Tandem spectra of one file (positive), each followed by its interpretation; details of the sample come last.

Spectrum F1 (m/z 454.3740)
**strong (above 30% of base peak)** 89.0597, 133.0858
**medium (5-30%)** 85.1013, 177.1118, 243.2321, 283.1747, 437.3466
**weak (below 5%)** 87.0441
Tentatively CCCCCCCCCCCOCCOCCOCCOCCOCCOCCO or a related isomer (C23H48O7, [M+NH4]+). Class: Organooxygen compounds. Estimated probability 0.66. RT 10.6 min.
Assigned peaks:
m/z 437.3466 C23H49O7+
m/z 283.1747 C12H27O7+
m/z 243.2321 C15H31O2+
m/z 177.1118 C8H17O4+
m/z 133.0858 C6H13O3+
m/z 89.0597 C4H9O2+
m/z 87.0441 C4H7O2+
m/z 85.1013 C6H13+
Ranked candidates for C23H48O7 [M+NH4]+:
66% CCCCCCCCCCCOCCOCCOCCOCCOCCOCCO
34% not listed

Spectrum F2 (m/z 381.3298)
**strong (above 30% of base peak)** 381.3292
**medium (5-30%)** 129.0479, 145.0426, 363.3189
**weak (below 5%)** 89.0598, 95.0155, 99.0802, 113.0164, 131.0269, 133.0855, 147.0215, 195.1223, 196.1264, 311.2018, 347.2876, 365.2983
Losses from the precursor: H2O to 363.3189. RT 10.6 min.

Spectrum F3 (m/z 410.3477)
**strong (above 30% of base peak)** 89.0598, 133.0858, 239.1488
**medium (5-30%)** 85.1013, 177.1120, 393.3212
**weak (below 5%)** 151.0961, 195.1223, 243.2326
Tentatively 2-[2-[2-[2-(2-undecoxyethoxy)ethoxy]ethoxy]ethoxy]ethanol, CCCCCCCCCCCOCCOCCOCCOCCOCCO or a related isomer (C21H44O6, [M+NH4]+). Estimated probability 0.66. RT 10.7 min.
Assigned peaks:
m/z 393.3212 C21H45O6+
m/z 239.1488 C10H23O6+
m/z 195.1223 C8H19O5+
m/z 151.0961 C6H15O4+
m/z 85.1013 C6H13+
Ranked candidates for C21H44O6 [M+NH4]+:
66% 2-[2-[2-[2-(2-undecoxyethoxy)ethoxy]ethoxy]ethoxy]ethanol, CCCCCCCCCCCOCCOCCOCCOCCOCCO
5% CC(C)CCCCCCCCOCCOCCOCCOCCOCCO
29% not listed

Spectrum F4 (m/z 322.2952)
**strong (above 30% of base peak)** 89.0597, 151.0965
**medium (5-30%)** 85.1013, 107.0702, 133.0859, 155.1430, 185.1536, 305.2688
Tentatively 2-[2-(2-undecoxyethoxy)ethoxy]ethanol, CCCCCCCCCCCOCCOCCOCCO or a related isomer (C17H36O4, [M+NH4]+). Estimated probability 0.69. RT 10.7 min.
Assigned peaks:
m/z 305.2688 C17H37O4+
m/z 155.1430 C10H19O+
m/z 151.0965 C6H15O4+
m/z 107.0702 C4H11O3+
m/z 85.1013 C6H13+
Ranked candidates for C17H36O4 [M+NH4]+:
69% 2-[2-(2-undecoxyethoxy)ethoxy]ethanol, CCCCCCCCCCCOCCOCCOCCO
7% 2-[2-[2-(9-methyldecoxy)ethoxy]ethoxy]ethanol, CC(C)CCCCCCCCOCCOCCOCCO
24% not listed

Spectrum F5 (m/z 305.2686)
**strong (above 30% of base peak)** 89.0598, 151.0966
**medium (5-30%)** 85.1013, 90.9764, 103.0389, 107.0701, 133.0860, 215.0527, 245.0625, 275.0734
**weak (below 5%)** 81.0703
Tentatively 2-[2-(2-undecoxyethoxy)ethoxy]ethanol, CCCCCCCCCCCOCCOCCOCCO or a related isomer (C17H36O4, [M+H]+). Estimated probability 0.68. RT 10.7 min.
Assigned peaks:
m/z 151.0966 C6H15O4+
m/z 107.0701 C4H11O3+
m/z 103.0389 C4H7O3+
m/z 85.1013 C6H13+
m/z 81.0703 C6H9+
Ranked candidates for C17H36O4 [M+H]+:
68% 2-[2-(2-undecoxyethoxy)ethoxy]ethanol, CCCCCCCCCCCOCCOCCOCCO
3% 2-[2-[2-(8-methyldecoxy)ethoxy]ethoxy]ethanol, CCC(C)CCCCCCCOCCOCCOCCO
29% not listed

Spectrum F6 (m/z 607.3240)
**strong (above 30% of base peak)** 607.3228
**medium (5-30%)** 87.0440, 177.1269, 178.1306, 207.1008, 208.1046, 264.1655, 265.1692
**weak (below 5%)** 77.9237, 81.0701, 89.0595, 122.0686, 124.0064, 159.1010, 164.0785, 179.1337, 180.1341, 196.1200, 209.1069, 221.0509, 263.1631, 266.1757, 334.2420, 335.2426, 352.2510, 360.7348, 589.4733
Ion formula probably C34H48NaO8+. This ion alone may not settle the call. RT 10.7 min.

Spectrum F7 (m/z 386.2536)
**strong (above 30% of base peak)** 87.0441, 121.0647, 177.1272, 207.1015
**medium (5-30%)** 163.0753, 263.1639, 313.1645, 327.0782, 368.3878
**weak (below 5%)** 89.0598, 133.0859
[M+NH4]+ of C20H32O6, probably Cc1cc(CCC(=O)OCCOCCOCCO)cc(C(C)(C)C)c1O. Estimated probability 0.80. RT 10.7 min.
Assigned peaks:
m/z 313.1645 C16H25O6+ (*c1cc(CCC(=O)OCCOCCOCCO)cc(C)c1O)
m/z 207.1015 C12H15O3+
m/z 177.1272 C12H17O+ (*Cc1cc(C)c(O)c(C(C)(C)C)c1)
m/z 163.0753 C10H11O2+
m/z 133.0859 C6H13O3+ (*CCOCCOCCO)
m/z 121.0647 C8H9O+
m/z 89.0598 C4H9O2+ (*CCOCCO)
m/z 87.0441 C4H7O2+
Ranked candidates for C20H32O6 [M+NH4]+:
80% Cc1cc(CCC(=O)OCCOCCOCCO)cc(C(C)(C)C)c1O
20% not listed

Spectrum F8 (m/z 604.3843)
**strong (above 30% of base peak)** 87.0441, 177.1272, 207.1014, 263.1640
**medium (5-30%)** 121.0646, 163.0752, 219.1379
[M+NH4]+ of C34H50O8, probably Cc1cc(CCC(=O)OCCOCCOCCOC(=O)CCc2cc(C)c(O)c(C(C)(C)C)c2)cc(C(C)(C)C)c1O. Estimated probability 0.85. RT 10.7 min.
Assigned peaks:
m/z 263.1640 C16H23O3+ (*CCOC(=O)CCc1cc(C)c(O)c(C(C)(C)C)c1)
m/z 219.1379 C14H19O2+ (*C(=O)CCc1cc(C)c(O)c(C(C)(C)C)c1)
m/z 207.1014 C12H15O3+
m/z 177.1272 C12H17O+ (*Cc1cc(C)c(O)c(C(C)(C)C)c1)
m/z 163.0752 C10H11O2+
m/z 121.0646 C8H9O+
m/z 87.0441 C4H7O2+
Ranked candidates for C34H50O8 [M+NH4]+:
85% Cc1cc(CCC(=O)OCCOCCOCCOC(=O)CCc2cc(C)c(O)c(C(C)(C)C)c2)cc(C(C)(C)C)c1O
15% not listed

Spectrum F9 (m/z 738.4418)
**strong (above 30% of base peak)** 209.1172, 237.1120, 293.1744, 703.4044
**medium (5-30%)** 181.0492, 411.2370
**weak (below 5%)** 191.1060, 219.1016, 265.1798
Candidate ion formulas, none certain: C39H64NO12+, score 0.57. Assuming C39H64NO12+: fragments: 703.4044 C39H59O11+, 411.2370 C22H35O7+, 293.1744 C17H25O4+, 265.1798 C16H25O3+, 237.1120 C13H17O4+, 219.1016 C13H15O3+, 209.1172 C12H17O3+, 191.1060 C12H15O2+, 181.0492 C9H9O4+. Losses from the precursor: H2O + NH3 to 703.4044. RT 10.7 min.

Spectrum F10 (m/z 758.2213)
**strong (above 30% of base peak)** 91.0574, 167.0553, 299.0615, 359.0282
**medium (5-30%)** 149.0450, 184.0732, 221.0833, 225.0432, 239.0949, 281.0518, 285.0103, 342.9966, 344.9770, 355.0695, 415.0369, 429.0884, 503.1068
Reads as siloxane background ion. Estimated probability 0.95. RT 10.8 min.

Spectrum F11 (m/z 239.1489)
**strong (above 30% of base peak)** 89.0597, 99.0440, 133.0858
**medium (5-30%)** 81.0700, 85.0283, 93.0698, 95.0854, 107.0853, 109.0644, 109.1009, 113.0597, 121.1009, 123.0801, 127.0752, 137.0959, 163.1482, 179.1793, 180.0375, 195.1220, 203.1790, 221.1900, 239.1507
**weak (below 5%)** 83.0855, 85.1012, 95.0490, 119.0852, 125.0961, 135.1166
Tentatively pentaethylene glycol, OCCOCCOCCOCCOCCO or a related isomer (C10H22O6, [M+H]+). Estimated probability 0.58. RT 10.8 min.
Assigned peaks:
m/z 239.1507 C10H23O6+ (precursor)
m/z 195.1220 C8H19O5+
m/z 137.0959 C9H13O+
m/z 133.0858 C6H13O3+
m/z 127.0752 C7H11O2+
m/z 125.0961 C8H13O+
m/z 123.0801 C8H11O+
m/z 121.1009 C9H13+
m/z 119.0852 C9H11+
m/z 113.0597 C6H9O2+
m/z 109.1009 C8H13+
m/z 109.0644 C7H9O+
m/z 107.0853 C8H11+
m/z 99.0440 C5H7O2+
m/z 95.0854 C7H11+
m/z 95.0490 C6H7O+
m/z 93.0698 C7H9+
m/z 89.0597 C4H9O2+
m/z 85.1012 C6H13+
m/z 85.0283 C4H5O2+
m/z 83.0855 C6H11+
m/z 81.0700 C6H9+
Ranked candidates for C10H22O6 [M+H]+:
45% pentaethylene glycol, OCCOCCOCCOCCOCCO
55% not listed

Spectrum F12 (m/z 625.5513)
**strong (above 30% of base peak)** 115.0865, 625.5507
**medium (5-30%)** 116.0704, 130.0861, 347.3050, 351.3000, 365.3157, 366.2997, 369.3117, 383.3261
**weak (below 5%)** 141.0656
Likely formula C37H72N2O5 ([M+H]+, ion C37H73N2O5+). Estimated probability 1.00. RT 10.8 min.
Assigned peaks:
m/z 625.5507 C37H73N2O5+ (precursor)
m/z 383.3261 C22H43N2O3+
m/z 369.3117 C21H41N2O3+
m/z 366.2997 C22H40NO3+
m/z 365.3157 C22H41N2O2+
m/z 351.3000 C21H39N2O2+
m/z 141.0656 C6H9N2O2+
m/z 130.0861 C6H12NO2+
m/z 116.0704 C5H10NO2+
m/z 115.0865 C5H11N2O+
Ranked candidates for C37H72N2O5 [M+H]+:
14% Ornithine-containing lipid, CC(C)CCCCCCCCCCCC(=O)OC(CCCCCCCCCCCC(C)C)CC(=O)NC(CCCN)C(=O)O
4% CCCCCCCCCCCCCCCC(=O)OC(CCCCCCCC)CCCCCCC(=O)NC(CCCN)C(=O)O
82% not listed

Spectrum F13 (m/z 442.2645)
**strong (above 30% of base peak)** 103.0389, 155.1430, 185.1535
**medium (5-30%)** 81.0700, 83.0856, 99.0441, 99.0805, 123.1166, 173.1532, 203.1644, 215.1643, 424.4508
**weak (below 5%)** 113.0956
Likely formula C19H36O10 ([M+NH4]+, ion C19H40NO10+). Estimated probability 0.86. RT 10.9 min.
Assigned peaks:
m/z 215.1643 C12H23O3+
m/z 203.1644 C11H23O3+
m/z 185.1535 C11H21O2+
m/z 173.1532 C10H21O2+
m/z 155.1430 C10H19O+
m/z 123.1166 C9H15+
m/z 113.0956 C7H13O+
m/z 103.0389 C4H7O3+
m/z 99.0805 C6H11O+
m/z 99.0441 C5H7O2+
m/z 83.0856 C6H11+
m/z 81.0700 C6H9+

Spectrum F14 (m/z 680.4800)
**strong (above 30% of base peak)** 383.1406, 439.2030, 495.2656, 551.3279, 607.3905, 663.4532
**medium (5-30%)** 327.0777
[M+NH4]+ of C42H63O4P, probably Tris(2,4-di-tert-butylphenyl)phosphate, CC(C)(C)c1ccc(OP(=O)(Oc2ccc(C(C)(C)C)cc2C(C)(C)C)Oc2ccc(C(C)(C)C)cc2C(C)(C)C)c(C(C)(C)C)c1. Estimated probability 0.84. RT 10.9 min.
Assigned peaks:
m/z 663.4532 C42H64O4P+
m/z 607.3905 C38H56O4P+
m/z 551.3279 C34H48O4P+
m/z 495.2656 C30H40O4P+
m/z 439.2030 C26H32O4P+
m/z 383.1406 C22H24O4P+
m/z 327.0777 C18H16O4P+
Ranked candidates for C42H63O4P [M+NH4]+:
84% Tris(2,4-di-tert-butylphenyl)phosphate, CC(C)(C)c1ccc(OP(=O)(Oc2ccc(C(C)(C)C)cc2C(C)(C)C)Oc2ccc(C(C)(C)C)cc2C(C)(C)C)c(C(C)(C)C)c1
16% not listed

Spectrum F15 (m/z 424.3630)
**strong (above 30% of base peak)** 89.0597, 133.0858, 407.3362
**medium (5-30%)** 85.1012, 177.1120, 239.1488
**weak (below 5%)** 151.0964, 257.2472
Tentatively Laureth-5, CCCCCCCCCCCCOCCOCCOCCOCCOCCO or a related isomer (C22H46O6, [M+NH4]+). Estimated probability 0.54. RT 10.9 min.
Assigned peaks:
m/z 407.3362 C22H47O6+
m/z 239.1488 C10H23O6+
m/z 151.0964 C6H15O4+
m/z 85.1012 C6H13+
Ranked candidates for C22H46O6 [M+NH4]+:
54% Laureth-5, CCCCCCCCCCCCOCCOCCOCCOCCOCCO
46% not listed

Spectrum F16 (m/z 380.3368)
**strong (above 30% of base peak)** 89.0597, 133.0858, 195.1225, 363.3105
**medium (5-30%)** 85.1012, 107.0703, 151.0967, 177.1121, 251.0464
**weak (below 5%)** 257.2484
Likely 3,6,9,12-Tetraoxatetracosan-1-ol, CCCCCCCCCCCCOCCOCCOCCOCCO or a close isomer (C20H42O5, [M+NH4]+). Class: Organooxygen compounds. Estimated probability 0.82. RT 10.9 min.
Assigned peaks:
m/z 363.3105 C20H43O5+
m/z 195.1225 C8H19O5+
m/z 151.0967 C6H15O4+
m/z 107.0703 C4H11O3+
m/z 85.1012 C6H13+
Ranked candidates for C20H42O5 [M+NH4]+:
82% 3,6,9,12-Tetraoxatetracosan-1-ol, CCCCCCCCCCCCOCCOCCOCCOCCO
6% 2-[2-[2-[2-(3-methylundecoxy)ethoxy]ethoxy]ethoxy]ethanol, CCCCCCCCC(C)CCOCCOCCOCCOCCO
12% not listed

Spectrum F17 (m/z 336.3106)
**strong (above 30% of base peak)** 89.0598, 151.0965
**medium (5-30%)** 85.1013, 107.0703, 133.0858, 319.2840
Likely Triethylene Glycol Monododecyl Ether, CCCCCCCCCCCCOCCOCCOCCO or a close isomer (C18H38O4, [M+NH4]+). Class: Organooxygen compounds. Estimated probability 0.72. RT 10.9 min.
Assigned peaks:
m/z 319.2840 C18H39O4+
m/z 151.0965 C6H15O4+
m/z 107.0703 C4H11O3+
m/z 85.1013 C6H13+
Ranked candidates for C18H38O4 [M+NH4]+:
72% Triethylene Glycol Monododecyl Ether, CCCCCCCCCCCCOCCOCCOCCO
6% 2-[2-[2-(10-methylundecoxy)ethoxy]ethoxy]ethanol, CC(C)CCCCCCCCCOCCOCCOCCO
5% 2-[2-[2-(3-methylundecoxy)ethoxy]ethoxy]ethanol, CCCCCCCCC(C)CCOCCOCCOCCO
4% 2-[2-[2-(9-methylundecoxy)ethoxy]ethoxy]ethanol, CCC(C)CCCCCCCCOCCOCCOCCO
3% 2-[2-[2-(5-methylundecoxy)ethoxy]ethoxy]ethanol, CCCCCCC(C)CCCCOCCOCCOCCO
10% not listed

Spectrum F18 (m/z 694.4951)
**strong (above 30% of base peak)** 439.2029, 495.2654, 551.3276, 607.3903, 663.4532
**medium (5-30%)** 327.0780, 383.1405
Candidate ion formulas, none certain: C43H69NO4P+, score 0.08. Losses from the precursor: CH5N to 663.4532. RT 11.0 min.

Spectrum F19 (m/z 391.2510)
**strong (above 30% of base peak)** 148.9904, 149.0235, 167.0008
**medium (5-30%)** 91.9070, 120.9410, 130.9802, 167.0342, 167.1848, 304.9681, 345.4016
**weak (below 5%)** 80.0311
Likely formula C20H38O5S ([M+H]+, ion C20H39O5S+). This scan alone may not settle the call. Estimated probability 0.82. RT 11.0 min.
Assigned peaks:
m/z 167.0008 C4H7O5S+
m/z 148.9904 C4H5O4S+
m/z 130.9802 C4H3O3S+
Ranked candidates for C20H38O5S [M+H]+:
10% CCCCC(CC)COC(=O)CS(=O)CC(=O)OCC(CC)CCCC (in silico)
3% bis(2-ethylhexyl) 2-hydroxysulfanylbutanedioate, CCCCC(CC)COC(=O)CC(SO)C(=O)OCC(CC)CCCC
87% not listed

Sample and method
Acquired on: Q Exactive
Study design: Dissolved organic matter in water from an intertidal stromatolite barrage pool was profiled at ten flagged sites over two days. The data pair with extracts of stromatolite substrate cores from the same site. Site S9 is marine water.
Method: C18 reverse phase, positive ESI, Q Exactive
Run type: blank
Title: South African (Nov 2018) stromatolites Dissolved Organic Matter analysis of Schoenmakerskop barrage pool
